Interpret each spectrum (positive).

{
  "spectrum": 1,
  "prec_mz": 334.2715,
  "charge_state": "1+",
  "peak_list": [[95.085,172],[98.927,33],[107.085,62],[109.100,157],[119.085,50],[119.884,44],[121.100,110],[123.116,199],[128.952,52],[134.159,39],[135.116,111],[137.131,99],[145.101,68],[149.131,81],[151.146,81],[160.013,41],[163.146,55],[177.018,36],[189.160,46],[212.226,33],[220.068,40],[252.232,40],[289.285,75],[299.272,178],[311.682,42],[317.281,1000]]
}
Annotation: Best ion formula, uncertain: C21H36NO2+. Observed at 27.0 min.

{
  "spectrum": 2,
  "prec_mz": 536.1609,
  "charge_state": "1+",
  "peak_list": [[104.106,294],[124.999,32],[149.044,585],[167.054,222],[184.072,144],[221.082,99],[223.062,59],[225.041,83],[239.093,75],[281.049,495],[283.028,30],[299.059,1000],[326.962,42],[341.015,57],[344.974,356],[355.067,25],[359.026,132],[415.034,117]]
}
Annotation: Low-mass fragments fit 149.044 C5H9O5+, 104.106 C5H14NO+. No confident formula. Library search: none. Observed at 27.0 min.

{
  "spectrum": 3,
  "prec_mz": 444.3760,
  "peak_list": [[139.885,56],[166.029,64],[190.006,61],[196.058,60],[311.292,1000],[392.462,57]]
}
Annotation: Ranked ion formulas (unconfirmed): C24H50N3O4+ (45% of fragment height). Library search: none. Observed at 27.1 min.

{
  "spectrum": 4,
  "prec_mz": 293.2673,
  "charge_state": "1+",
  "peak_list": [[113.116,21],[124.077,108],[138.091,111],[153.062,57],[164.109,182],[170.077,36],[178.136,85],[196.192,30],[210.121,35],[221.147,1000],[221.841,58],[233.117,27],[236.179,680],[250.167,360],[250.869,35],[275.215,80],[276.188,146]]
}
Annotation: Ion formula C17H33N4+; adduct and structure open. A better scan would help confirm this. Some main peaks are unassigned, so the spectrum may be mixed. Observed at 27.2 min.

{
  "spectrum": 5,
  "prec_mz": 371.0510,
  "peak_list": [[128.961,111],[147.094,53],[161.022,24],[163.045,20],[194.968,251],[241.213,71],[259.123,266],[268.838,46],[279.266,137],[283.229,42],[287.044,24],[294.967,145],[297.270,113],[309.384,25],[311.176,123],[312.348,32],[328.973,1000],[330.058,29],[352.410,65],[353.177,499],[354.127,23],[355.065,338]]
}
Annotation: Likely metal adduct ion. A better scan would help confirm this. (p = 0.76). Observed at 27.2 min.

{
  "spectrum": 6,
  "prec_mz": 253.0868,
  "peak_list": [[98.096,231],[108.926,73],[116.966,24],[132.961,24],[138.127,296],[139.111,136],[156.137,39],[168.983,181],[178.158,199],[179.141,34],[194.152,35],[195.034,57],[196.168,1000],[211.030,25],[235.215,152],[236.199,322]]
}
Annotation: Low-mass fragments fit 139.111 C9H15O+. No confident formula. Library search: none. Observed at 27.4 min.

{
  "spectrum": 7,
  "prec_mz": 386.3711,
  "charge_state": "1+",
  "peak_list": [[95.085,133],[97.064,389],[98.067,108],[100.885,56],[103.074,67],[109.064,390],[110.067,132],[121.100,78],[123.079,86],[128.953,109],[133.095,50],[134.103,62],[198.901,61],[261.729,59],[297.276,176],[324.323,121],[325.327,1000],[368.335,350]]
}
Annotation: Low-mass fragments fit 123.079 C8H11O+, 121.100 C9H13+, 109.064 C7H9O+, 97.064 C6H9O+, 95.085 C7H11+. No confident formula. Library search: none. Observed at 27.5 min.

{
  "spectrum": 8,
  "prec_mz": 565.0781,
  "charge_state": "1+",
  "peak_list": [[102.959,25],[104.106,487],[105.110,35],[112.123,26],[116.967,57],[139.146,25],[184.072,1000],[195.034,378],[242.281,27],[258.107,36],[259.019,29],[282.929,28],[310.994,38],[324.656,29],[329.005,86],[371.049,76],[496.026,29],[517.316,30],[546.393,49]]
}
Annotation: Best ion formula, uncertain: C16H27N2O16P2+. A better scan would help confirm this. (p = 0.68). Observed at 28.0 min.
Annotated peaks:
  104.106 = C5H14NO+
  184.072 = C5H15NO4P+
  371.049 = C15H16O9P+
Ranked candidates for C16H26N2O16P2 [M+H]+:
  dTDP-D-glucose, Cc1cn(C2CC(O)C(COP(=O)(O)OP(=O)(O)OC3OC(CO)C(O)C(O)C3O)O2)c(=O)[nH]c1=O 0.23
  not listed 0.77

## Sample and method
Species: Mus musculus
Strain: C57BL/6J
Method: LC-MS/MS lipidomics, HSS T3 column, Velos Orbitrap, positive mode
Material: lung
Title: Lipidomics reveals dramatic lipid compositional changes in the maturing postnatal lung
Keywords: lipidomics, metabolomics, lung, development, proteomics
